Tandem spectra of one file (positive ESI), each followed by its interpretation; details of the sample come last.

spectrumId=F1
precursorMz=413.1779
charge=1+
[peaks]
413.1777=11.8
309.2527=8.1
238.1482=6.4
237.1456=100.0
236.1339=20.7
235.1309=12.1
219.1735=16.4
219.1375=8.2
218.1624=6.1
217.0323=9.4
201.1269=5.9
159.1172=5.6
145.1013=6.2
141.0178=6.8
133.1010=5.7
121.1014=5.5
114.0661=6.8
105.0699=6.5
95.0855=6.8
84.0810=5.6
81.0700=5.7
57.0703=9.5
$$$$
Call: Losses from the precursor: C6H8O6 to 237.1456. Low-mass fragments fit 159.1172 C12H15+, 145.1013 C11H13+, 133.1010 C10H13+, 121.1014 C9H13+, 114.0661 C4H8N3O+, 105.0699 C8H9+, 95.0855 C7H11+, 84.0810 C5H10N+, 81.0700 C6H9+, 57.0703 C4H9+. Formula: undetermined. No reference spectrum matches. tR 223 s.

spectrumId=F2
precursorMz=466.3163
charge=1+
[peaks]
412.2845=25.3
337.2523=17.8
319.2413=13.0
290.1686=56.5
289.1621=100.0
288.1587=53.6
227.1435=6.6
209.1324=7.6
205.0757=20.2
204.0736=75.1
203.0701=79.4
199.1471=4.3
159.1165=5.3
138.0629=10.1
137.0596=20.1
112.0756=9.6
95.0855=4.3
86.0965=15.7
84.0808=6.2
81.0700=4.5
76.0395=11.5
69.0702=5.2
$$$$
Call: Composition C26H44NO6+; not identified further. This scan alone may not settle the call. tR 224 s.

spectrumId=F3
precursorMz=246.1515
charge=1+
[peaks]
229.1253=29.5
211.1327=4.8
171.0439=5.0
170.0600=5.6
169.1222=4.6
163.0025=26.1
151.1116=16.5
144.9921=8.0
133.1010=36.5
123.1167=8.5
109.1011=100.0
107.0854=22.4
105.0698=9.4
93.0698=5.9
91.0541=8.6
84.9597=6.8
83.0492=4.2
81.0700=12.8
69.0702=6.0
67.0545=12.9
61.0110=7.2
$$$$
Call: Likely formula C12H20O2S ([M+NH4]+, ion C12H24NO2S+). Confidence 0.77. tR 223 s.
Annotated peaks: 61.0110 = C2H5S+; 67.0545 = C5H7+; 69.0702 = C5H9+; 81.0700 = C6H9+; 83.0492 = C5H7O+; 91.0541 = C7H7+; 93.0698 = C7H9+; 105.0698 = C8H9+; 107.0854 = C8H11+; 109.1011 = C8H13+; 123.1167 = C9H15+; 133.1010 = C10H13+; 151.1116 = C10H15O+ loss of C2H9NOS; 169.1222 = C10H17O2+ loss of C2H7NS; 229.1253 = C12H21O2S+ loss of NH3

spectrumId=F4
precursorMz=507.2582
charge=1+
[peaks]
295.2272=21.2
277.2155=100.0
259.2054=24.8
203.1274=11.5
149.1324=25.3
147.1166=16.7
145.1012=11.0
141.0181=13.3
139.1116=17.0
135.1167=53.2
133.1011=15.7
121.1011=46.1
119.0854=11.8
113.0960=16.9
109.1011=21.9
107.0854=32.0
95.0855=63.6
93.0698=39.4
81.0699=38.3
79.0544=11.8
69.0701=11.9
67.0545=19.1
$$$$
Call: Composition C27H39O9+; not identified further. This scan alone may not settle the call. Confidence 0.97. tR 223 s.
Annotated peaks: 67.0545 = C5H7+; 69.0701 = C5H9+; 79.0544 = C6H7+; 81.0699 = C6H9+; 93.0698 = C7H9+; 95.0855 = C7H11+; 107.0854 = C8H11+; 109.1011 = C8H13+; 113.0960 = C7H13O+; 119.0854 = C9H11+; 121.1011 = C9H13+; 133.1011 = C10H13+; 135.1167 = C10H15+; 139.1116 = C9H15O+; 141.0181 = C6H5O4+; 145.1012 = C11H13+; 147.1166 = C11H15+; 149.1324 = C11H17+; 203.1274 = C10H19O4+; 259.2054 = C18H27O+; 277.2155 = C18H29O2+; 295.2272 = C18H31O3+

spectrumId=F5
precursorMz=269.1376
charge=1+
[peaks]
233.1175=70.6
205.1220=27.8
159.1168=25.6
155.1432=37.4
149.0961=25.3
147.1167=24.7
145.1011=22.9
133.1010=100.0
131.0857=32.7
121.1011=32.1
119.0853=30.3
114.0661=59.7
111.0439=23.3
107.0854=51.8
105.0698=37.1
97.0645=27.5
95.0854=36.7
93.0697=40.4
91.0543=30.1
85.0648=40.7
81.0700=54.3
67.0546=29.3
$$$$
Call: Likely formula C14H20O5 ([M+H]+, ion C14H21O5+). This scan alone may not settle the call. Confidence 0.86. tR 227 s.
Annotated peaks: 67.0546 = C5H7+; 81.0700 = C6H9+; 85.0648 = C5H9O+; 91.0543 = C7H7+; 93.0697 = C7H9+; 95.0854 = C7H11+; 97.0645 = C6H9O+; 105.0698 = C8H9+; 107.0854 = C8H11+; 111.0439 = C6H7O2+; 119.0853 = C9H11+; 121.1011 = C9H13+; 131.0857 = C10H11+; 133.1010 = C10H13+; 145.1011 = C11H13+; 147.1167 = C11H15+; 149.0961 = C10H13O+; 155.1432 = C10H19O+; 159.1168 = C12H15+; 205.1220 = C13H17O2+ loss of CH2O2 + H2O; 233.1175 = C14H17O3+ loss of 2 H2O
Structure candidates for C14H20O5 [M+H]+, most likely first: CC1CCC2CC(=O)OC3OC4(C)CCC1C23OO4: 27%; CC1CCC2C(C)C(=O)OC3OC4CCC1C32OO4: 6%; CC1CCC2C(C)C(=O)OC3OC4(C)CC1C32OO4: 5%; none of these: 62%

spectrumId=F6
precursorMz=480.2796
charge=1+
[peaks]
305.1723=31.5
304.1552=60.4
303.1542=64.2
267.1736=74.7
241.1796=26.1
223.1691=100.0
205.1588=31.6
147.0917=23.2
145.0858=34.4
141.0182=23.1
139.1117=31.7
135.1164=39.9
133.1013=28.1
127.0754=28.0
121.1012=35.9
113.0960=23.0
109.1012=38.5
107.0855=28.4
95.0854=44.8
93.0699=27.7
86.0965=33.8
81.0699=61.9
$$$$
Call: Ion formula probably C22H42NO10+. Confidence 0.63. tR 226 s.
Annotated peaks: 81.0699 = C6H9+; 93.0699 = C7H9+; 95.0854 = C7H11+; 107.0855 = C8H11+; 109.1012 = C8H13+; 113.0960 = C7H13O+; 121.1012 = C9H13+; 127.0754 = C7H11O2+; 133.1013 = C10H13+; 135.1164 = C10H15+; 139.1117 = C9H15O+; 141.0182 = C6H5O4+; 145.0858 = C7H13O3+; 205.1588 = C14H21O+; 223.1691 = C14H23O2+; 241.1796 = C14H25O3+

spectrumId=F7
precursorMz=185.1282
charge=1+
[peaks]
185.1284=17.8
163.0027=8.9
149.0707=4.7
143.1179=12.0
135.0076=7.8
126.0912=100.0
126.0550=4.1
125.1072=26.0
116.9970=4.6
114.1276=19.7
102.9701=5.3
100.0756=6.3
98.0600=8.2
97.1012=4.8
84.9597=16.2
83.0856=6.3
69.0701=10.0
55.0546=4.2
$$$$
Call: Likely formula C9H16N2O2 ([M+H]+, ion C9H17N2O2+). Confidence 0.79. tR 227 s.
Annotated peaks: 55.0546 = C4H7+; 69.0701 = C5H9+; 83.0856 = C6H11+; 97.1012 = C7H13+ loss of C2H4N2O2; 98.0600 = C5H8NO+ loss of C4H9NO; 100.0756 = C5H10NO+ loss of C4H7NO; 114.1276 = C7H16N+ loss of C2HNO2; 125.1072 = C7H13N2+ loss of C2H4O2; 126.0550 = C6H8NO2+ loss of C3H9N; 126.0912 = C7H12NO+ loss of C2H5NO; 143.1179 = C7H15N2O+ loss of C2H2O; 185.1284 = C9H17N2O2+ precursor
Structure candidates for C9H16N2O2 [M+H]+, most likely first: N-[3-(2-oxopyrrolidin-1-yl)propyl]acetamide, CC(=O)NCCCN1CCCC1=O: 19%; none of these: 81%

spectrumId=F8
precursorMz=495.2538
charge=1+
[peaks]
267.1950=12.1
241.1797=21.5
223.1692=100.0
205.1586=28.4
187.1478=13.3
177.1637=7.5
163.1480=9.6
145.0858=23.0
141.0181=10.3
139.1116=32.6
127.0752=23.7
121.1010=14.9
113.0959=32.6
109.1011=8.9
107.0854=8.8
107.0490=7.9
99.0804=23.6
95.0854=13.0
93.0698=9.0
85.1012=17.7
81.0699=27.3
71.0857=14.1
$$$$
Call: Low-mass fragments fit 163.1480 C12H19+, 145.0858 C7H13O3+, 139.1116 C9H15O+, 127.0752 C7H11O2+, 121.1010 C9H13+, 113.0959 C7H13O+, 109.1011 C8H13+, 107.0854 C8H11+, 107.0490 C7H7O+, 99.0804 C6H11O+, 95.0854 C7H11+, 93.0698 C7H9+, 85.1012 C6H13+, 81.0699 C6H9+, 71.0857 C5H11+. Candidate ion formulas, none certain: C21H39N2O11+, score 0.44. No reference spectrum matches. tR 225 s.

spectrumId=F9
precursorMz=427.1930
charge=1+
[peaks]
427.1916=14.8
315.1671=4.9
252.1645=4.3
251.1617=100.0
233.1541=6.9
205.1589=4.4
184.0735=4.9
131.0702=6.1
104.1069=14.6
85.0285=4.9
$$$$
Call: Losses from the precursor: C6H8O6 to 251.1617. Low-mass fragments fit 131.0702 C6H11O3+, 104.1069 C5H14NO+. Formula: undetermined. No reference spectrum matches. tR 227 s.

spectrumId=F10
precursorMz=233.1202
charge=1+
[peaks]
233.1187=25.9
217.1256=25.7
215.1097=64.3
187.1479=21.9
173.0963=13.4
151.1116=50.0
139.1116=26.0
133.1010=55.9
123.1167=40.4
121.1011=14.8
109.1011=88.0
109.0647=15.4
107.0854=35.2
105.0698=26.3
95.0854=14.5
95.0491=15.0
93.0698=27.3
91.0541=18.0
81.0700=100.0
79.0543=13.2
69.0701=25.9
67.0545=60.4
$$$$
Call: Ion formula probably C11H21O3S+. This spectrum alone may not be enough to confirm it. Confidence 0.68. tR 223 s.
Annotated peaks: 67.0545 = C5H7+; 69.0701 = C5H9+; 79.0543 = C6H7+; 81.0700 = C6H9+; 91.0541 = C7H7+; 93.0698 = C7H9+; 95.0491 = C6H7O+; 95.0854 = C7H11+; 105.0698 = C8H9+; 107.0854 = C8H11+; 109.0647 = C7H9O+; 109.1011 = C8H13+; 121.1011 = C9H13+; 123.1167 = C9H15+; 133.1010 = C10H13+; 139.1116 = C9H15O+ loss of C2H6O2S; 151.1116 = C10H15O+ loss of CH6O2S; 215.1097 = C11H19O2S+ loss of H2O; 233.1187 = C11H21O3S+ precursor

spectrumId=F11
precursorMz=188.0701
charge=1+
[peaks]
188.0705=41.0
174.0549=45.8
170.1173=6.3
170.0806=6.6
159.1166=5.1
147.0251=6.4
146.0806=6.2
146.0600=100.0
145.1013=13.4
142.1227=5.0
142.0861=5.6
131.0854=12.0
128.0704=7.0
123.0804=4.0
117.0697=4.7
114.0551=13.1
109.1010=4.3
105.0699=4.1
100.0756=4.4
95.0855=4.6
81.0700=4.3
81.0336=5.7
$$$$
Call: Ion formula probably C11H10NO2+. May be an in-source fragment. Confidence 0.77. tR 227 s.
Annotated peaks: 81.0336 = C5H5O+; 105.0699 = C8H9+ loss of C3HNO2; 117.0697 = C9H9+ loss of C2HNO2; 146.0600 = C9H8NO+ loss of C2H2O; 174.0549 = C10H8NO2+ loss of CH2; 188.0705 = C11H10NO2+ precursor

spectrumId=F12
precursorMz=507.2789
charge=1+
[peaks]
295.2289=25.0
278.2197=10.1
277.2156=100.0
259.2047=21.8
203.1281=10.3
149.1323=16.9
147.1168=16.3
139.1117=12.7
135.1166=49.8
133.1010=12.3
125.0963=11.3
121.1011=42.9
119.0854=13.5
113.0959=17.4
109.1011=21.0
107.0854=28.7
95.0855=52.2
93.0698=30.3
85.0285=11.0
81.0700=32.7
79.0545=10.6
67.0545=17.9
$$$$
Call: Likely formula C24H42O11 ([M+H]+, ion C24H43O11+). Confidence 0.81. tR 225 s.
Annotated peaks: 67.0545 = C5H7+; 79.0545 = C6H7+; 81.0700 = C6H9+; 85.0285 = C4H5O2+; 93.0698 = C7H9+; 95.0855 = C7H11+; 107.0854 = C8H11+; 109.1011 = C8H13+; 113.0959 = C7H13O+; 119.0854 = C9H11+; 121.1011 = C9H13+; 125.0963 = C8H13O+; 133.1010 = C10H13+; 135.1166 = C10H15+; 139.1117 = C9H15O+; 147.1168 = C11H15+; 149.1323 = C11H17+; 203.1281 = C10H19O4+; 259.2047 = C18H27O+; 277.2156 = C18H29O2+

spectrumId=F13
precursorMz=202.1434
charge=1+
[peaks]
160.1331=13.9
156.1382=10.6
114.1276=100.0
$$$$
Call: [M+H]+ of C10H19NO3, probably N-Acetylaminooctanoic acid, CCCCCCC(NC(C)=O)C(=O)O. Class: Carboxylic acids and derivatives. Confidence 0.73. tR 227 s.
Annotated peaks: 114.1276 = C7H16N+ loss of C3H4O3; 156.1382 = C9H18NO+ loss of CH2O2; 160.1331 = C8H18NO2+ loss of C2H2O
Structure candidates for C10H19NO3 [M+H]+, most likely first: N-Acetylaminooctanoic acid, CCCCCCC(NC(C)=O)C(=O)O: 73%; none of these: 27%

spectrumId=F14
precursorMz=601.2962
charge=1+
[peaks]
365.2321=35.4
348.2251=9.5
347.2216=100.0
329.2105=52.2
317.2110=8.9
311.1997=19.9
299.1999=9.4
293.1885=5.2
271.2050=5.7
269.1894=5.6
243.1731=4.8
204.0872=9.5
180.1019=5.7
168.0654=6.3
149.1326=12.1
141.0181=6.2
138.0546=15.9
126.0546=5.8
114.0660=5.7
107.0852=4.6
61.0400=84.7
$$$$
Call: Low-mass fragments fit 168.0654 C8H10NO3+, 149.1326 C11H17+, 114.0660 C4H8N3O+. Candidate ion formulas, none certain: C28H45N2O12+, score 0.46. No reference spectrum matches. tR 224 s.

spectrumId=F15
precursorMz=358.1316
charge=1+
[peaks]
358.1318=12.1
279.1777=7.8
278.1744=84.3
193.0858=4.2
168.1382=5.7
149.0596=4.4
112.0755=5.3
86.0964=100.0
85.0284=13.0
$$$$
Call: Tentatively Desmethyltetrahydropiperine sulfate, O=C(CCCCc1ccc(O)c(OS(=O)(=O)O)c1)N1CCCCC1 or a related isomer (C16H23NO6S, [M+H]+). Confidence 0.51. tR 226 s.
Annotated peaks: 85.0284 = C4H5O2+; 86.0964 = C5H12N+; 112.0755 = C6H10NO+; 149.0596 = C9H9O2+; 168.1382 = C10H18NO+; 193.0858 = C11H13O3+; 278.1744 = C16H24NO3+ loss of SO3; 358.1318 = C16H24NO6S+ precursor
Structure candidates for C16H23NO6S [M+H]+, most likely first: Desmethyltetrahydropiperine sulfate, O=C(CCCCc1ccc(O)c(OS(=O)(=O)O)c1)N1CCCCC1: 42%; O=C(CCCCc1ccc(OS(=O)(=O)O)c(O)c1)N1CCCCC1 (in silico): 4%; none of these: 54%

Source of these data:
Organism or sample type: Homo sapiens
Mass spectrometer: Q Exactive
Clinical group: no diabetes, overweight
Method: C18 RP-UHPLC, positive mode, Q Exactive
Material: urine
Study: IIN - Seed Urine Data
Keywords: Urine, Diabetes, Human
Repository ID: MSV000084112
